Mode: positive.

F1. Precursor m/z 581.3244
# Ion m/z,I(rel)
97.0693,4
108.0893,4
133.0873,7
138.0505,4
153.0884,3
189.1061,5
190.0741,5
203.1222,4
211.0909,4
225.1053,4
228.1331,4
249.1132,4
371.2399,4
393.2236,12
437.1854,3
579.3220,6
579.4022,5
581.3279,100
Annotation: Ion formula probably C29H50NaO10+. Another ion of the same compound would help confirm this. Retention time: 380 s.

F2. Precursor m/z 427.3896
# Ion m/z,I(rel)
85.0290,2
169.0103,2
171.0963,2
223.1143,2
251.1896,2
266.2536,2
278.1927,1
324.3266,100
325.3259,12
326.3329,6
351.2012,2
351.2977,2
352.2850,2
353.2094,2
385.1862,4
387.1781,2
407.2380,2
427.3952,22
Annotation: [M+H]+ of C25H50N2O3; a weak lead is carboxymethyl-dimethyl-[3-(octadecanoylamino)propyl]azanium, CCCCCCCCCCCCCCCCCC(=O)NCCC[N+](C)(C)CC(=O)[O-] or something close to it. This scan alone may not settle the call. Retention time: 385 s.
Candidates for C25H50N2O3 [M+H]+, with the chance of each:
  carboxymethyl-dimethyl-[3-(octadecanoylamino)propyl]azanium, CCCCCCCCCCCCCCCCCC(=O)NCCC[N+](C)(C)CC(=O)[O-], p=0.55
  CC(C)CCCCCCCCCCCCCCC(=O)NCCC[N+](C)(C)CC(=O)[O-], p=0.04
  not listed, p=0.41
Annotated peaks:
  324.3266 C21H42NO+

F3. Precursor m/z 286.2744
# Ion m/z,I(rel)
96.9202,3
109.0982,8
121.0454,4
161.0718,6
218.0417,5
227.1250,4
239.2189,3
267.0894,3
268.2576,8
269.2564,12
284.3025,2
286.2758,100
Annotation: Ion formula probably C17H36NO2+. Retention time: 385 s.

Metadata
Organism or sample type: Homo sapiens
Mass spectrometer: maXis
Preparation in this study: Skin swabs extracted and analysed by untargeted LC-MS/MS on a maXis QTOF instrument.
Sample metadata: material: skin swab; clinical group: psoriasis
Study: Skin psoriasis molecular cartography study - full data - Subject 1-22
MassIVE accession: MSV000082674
